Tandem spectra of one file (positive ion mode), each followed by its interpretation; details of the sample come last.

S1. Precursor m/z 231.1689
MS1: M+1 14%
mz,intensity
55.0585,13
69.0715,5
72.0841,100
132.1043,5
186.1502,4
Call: Tentative composition C11H23N2O3+. This spectrum alone may not be enough to confirm it. Much of the strong signal is not assigned to this ion. RT 0.6 min.

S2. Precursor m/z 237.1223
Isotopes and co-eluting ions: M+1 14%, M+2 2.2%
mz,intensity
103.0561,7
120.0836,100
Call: Tentative composition C12H17N2O3+. This spectrum alone may not be enough to confirm it. Much of the strong signal is not assigned to this ion. RT 0.6 min.

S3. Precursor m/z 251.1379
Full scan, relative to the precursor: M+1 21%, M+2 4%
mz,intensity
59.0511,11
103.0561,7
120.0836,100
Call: Composition C13H19N2O3+; not identified further. A better scan would help confirm this. Much of the strong signal is not assigned to this ion. RT 0.6 min.

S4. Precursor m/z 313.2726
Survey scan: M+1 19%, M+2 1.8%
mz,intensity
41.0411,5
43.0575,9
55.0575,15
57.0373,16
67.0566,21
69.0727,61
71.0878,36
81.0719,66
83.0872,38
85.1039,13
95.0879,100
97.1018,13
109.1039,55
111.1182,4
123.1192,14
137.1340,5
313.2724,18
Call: Tentative composition C19H37O3+. This spectrum alone may not be enough to confirm it. Much of the strong signal is not assigned to this ion. RT 0.6 min.

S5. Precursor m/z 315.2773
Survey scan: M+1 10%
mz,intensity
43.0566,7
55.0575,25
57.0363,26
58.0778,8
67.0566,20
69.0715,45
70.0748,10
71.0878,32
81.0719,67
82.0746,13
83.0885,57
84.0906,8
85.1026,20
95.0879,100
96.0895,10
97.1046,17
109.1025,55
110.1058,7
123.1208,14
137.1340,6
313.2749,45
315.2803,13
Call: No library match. Formula: undetermined. Small ions: 137.1340 C10H17+, 109.1025 C8H13+, 85.1026 C6H13+, 81.0719 C6H9+, 69.0715 C5H9+. RT 0.7 min.

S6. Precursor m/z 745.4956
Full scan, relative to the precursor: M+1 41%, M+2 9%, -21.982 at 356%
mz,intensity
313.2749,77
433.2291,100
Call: Tentative composition C38H75NaO10P+. RT 0.7 min.

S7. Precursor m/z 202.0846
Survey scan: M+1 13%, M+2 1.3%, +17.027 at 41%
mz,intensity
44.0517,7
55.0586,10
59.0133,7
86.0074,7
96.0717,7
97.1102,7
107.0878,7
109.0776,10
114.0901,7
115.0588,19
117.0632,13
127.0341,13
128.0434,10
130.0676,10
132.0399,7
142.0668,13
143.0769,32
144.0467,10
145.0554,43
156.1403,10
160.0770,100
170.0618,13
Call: Tentative composition C10H13NNaO2+. This ion alone may not settle the call. RT 0.7 min.

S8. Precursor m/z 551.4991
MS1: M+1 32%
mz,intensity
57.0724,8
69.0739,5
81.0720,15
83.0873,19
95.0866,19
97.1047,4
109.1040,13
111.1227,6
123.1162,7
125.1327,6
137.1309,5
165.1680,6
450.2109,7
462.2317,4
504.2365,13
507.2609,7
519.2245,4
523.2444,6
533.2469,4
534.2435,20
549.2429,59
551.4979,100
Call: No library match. Formula: undetermined. Small ions: 125.1327 C9H17+, 95.0866 C7H11+, 83.0873 C6H11+, 81.0720 C6H9+. RT 0.7 min.

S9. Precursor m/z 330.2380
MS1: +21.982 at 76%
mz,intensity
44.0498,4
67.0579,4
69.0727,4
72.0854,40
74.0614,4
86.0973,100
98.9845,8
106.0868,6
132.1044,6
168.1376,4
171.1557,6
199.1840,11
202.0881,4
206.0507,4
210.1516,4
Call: C16H32N3O4+; most likely C16H31N3O4 as [M+H]+. No structure assigned. (p = 0.80). RT 0.7 min.
Possible structures for C16H31N3O4 [M+H]+ (probability): Leu-Val-Val, CC(C)CC(N)C(=O)NC(C(=O)NC(C(=O)O)C(C)C)C(C)C (31%) | Val-Ile-Val, CCC(C)C(NC(=O)C(N)C(C)C)C(=O)NC(C(=O)O)C(C)C (8%) | Ile-Val-Val, CCC(C)C(N)C(=O)NC(C(=O)NC(C(=O)O)C(C)C)C(C)C (7%) | other (54%)
Peaks: 210.1516 C12H20NO2+ | 199.1840 C11H23N2O+ | 132.1044 C6H14NO2+ | 106.0868 C4H12NO2+ | 86.0973 C5H12N+ | 74.0614 C3H8NO+ | 44.0498 C2H6N+

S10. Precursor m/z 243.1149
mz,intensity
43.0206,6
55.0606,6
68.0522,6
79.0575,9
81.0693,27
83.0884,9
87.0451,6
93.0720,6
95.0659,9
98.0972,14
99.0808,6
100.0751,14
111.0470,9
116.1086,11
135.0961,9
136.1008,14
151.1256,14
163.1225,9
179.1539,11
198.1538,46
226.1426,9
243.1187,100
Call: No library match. Formula: undetermined. Small ions: 151.1256 C9H15N2+, 98.0972 C6H12N+, 93.0720 C7H9+, 87.0451 C4H7O2+. RT 0.7 min.

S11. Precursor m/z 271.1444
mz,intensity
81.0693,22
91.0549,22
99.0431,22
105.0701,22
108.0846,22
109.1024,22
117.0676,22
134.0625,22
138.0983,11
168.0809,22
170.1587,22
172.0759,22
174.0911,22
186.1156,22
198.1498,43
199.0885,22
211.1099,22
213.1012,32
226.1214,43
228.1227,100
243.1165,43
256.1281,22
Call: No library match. Formula: undetermined. Losses from the precursor: C2H4 to 243.1165. Small ions: 109.1024 C8H13+. RT 0.7 min.

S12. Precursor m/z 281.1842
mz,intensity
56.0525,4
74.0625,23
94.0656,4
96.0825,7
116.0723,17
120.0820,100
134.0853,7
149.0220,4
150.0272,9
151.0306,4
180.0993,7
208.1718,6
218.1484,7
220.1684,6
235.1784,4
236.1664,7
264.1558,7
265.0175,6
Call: Tentative composition C15H25N2O3+. (p = 0.65). RT 0.7 min.
Peaks: 236.1664 C14H22NO2+ | 208.1718 C13H22NO+ | 120.0820 C8H10N+ | 116.0723 C5H10NO2+ | 96.0825 C6H10N+ | 94.0656 C6H8N+

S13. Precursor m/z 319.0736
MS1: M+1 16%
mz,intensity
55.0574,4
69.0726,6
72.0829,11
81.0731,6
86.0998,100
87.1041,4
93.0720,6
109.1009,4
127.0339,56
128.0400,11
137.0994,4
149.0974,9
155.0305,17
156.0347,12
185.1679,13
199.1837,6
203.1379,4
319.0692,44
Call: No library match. Formula: undetermined. Small ions: 93.0720 C7H9+, 72.0829 C4H10N+. RT 0.7 min.

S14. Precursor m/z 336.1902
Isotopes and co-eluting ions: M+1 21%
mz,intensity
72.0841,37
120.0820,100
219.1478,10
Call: C17H26N3O4+; most likely C17H25N3O4 as [M+H]+. No structure assigned. (p = 1.00). RT 0.7 min.
Possible structures for C17H25N3O4 [M+H]+ (probability): Phe-Val-Ala, CC(NC(=O)C(NC(=O)C(N)Cc1ccccc1)C(C)C)C(=O)O (30%) | Val-Phe-Ala, CC(NC(=O)C(Cc1ccccc1)NC(=O)C(N)C(C)C)C(=O)O (9%) | Val-Ala-Phe, CC(NC(=O)C(N)C(C)C)C(=O)NC(Cc1ccccc1)C(=O)O (4%) | other (57%)
Peaks: 120.0820 C8H10N+

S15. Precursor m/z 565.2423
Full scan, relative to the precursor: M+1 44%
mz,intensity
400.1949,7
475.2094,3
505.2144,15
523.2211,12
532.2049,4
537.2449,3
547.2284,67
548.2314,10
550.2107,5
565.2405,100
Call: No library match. Ranked ion formulas (unconfirmed): C27H37N2O11+ 0.14. RT 0.7 min.

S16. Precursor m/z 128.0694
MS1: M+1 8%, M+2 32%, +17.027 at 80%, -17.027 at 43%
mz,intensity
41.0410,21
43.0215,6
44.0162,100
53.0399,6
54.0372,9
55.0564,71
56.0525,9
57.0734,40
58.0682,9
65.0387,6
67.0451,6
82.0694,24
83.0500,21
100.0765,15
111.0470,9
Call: C6H10NO2+; most likely C6H9NO2 as [M+H]+. No structure assigned. Much of the strong signal is not assigned to this ion. RT 0.7 min.

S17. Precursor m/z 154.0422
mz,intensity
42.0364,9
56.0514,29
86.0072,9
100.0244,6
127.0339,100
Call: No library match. Ranked ion formulas (unconfirmed): C6H8N3S+ 0.36. Losses from the precursor: HCN to 127.0339. RT 0.7 min.

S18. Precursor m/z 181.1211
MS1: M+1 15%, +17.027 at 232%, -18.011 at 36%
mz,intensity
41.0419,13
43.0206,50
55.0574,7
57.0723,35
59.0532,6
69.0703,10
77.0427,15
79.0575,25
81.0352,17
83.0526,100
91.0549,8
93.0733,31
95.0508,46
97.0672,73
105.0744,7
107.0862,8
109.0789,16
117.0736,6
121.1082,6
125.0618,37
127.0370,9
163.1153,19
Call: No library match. Formula: undetermined. Small ions: 69.0703 C5H9+. RT 0.7 min.

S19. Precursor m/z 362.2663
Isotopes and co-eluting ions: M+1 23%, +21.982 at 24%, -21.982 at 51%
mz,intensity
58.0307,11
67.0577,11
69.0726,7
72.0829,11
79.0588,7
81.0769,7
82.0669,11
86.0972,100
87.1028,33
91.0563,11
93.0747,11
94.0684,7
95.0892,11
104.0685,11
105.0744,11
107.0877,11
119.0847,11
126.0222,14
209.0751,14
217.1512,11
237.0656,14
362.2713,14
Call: Tentative composition C22H36NO3+. This ion alone may not settle the call. (p = 0.87). RT 0.7 min.
Peaks: 362.2713 C22H36NO3+ (precursor) | 107.0877 C8H11+ | 91.0563 C7H7+ | 86.0972 C5H12N+ | 82.0669 C5H8N+ | 72.0829 C4H10N+ | 58.0307 C2H4NO+

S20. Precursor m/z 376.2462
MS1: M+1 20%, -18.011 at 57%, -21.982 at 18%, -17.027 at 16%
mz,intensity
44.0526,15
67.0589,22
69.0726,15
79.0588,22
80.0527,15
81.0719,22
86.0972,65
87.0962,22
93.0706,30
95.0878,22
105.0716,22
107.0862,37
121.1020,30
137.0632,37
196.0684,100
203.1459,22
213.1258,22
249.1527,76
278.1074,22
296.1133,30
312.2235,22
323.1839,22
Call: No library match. Formula: undetermined. Small ions: 105.0716 C8H9+, 95.0878 C7H11+, 93.0706 C7H9+, 86.0972 C5H12N+, 81.0719 C6H9+. RT 0.7 min.

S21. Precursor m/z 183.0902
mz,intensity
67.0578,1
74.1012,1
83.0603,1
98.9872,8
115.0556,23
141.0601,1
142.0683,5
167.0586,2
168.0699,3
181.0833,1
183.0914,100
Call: [M+H]+ of C12H10N2; best candidate, uncertain: Harman, Cc1nccc2c1[nH]c1ccccc12. (p = 0.58). RT 0.7 min.
Possible structures for C12H10N2 [M+H]+ (probability): Harman, Cc1nccc2c1[nH]c1ccccc12 (58%) | Marinoquinoline A, Cc1nc2ccccc2c2cc[nH]c12 (5%) | Marinoquinoline J, Cn1cc2nccc-2c2ccccc21 (4%) | other (33%)
Peaks: 183.0914 C12H11N2+ (precursor) | 115.0556 C9H7+ | 83.0603 C4H7N2+

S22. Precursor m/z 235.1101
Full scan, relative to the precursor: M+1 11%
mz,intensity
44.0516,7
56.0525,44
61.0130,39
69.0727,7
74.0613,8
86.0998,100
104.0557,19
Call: Composition C9H19N2O3S+; not identified further. A better scan would help confirm this. Much of the strong signal is not assigned to this ion. RT 0.7 min.

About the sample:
Organism or sample type: Haliotis discus hannai
Instrument: ABI Sciex 5600 TripleTOF
This injection: material: hepatopancreas; acclimation: 30 °C for 62 days; method: positive ion mode, HILIC; treatment: 31 °C acute heat for 3 hours; heat exposure: group H exposure to 31°C for 3hours; chromatography: HILIC; Acquity UPLC BEH Amide (100 x 2.1mm, 1.7µm)
Project: Metabolomics Adaptation of Juvenile Pacific Abalone Haliotis discus hannai to Heat Stress
Repository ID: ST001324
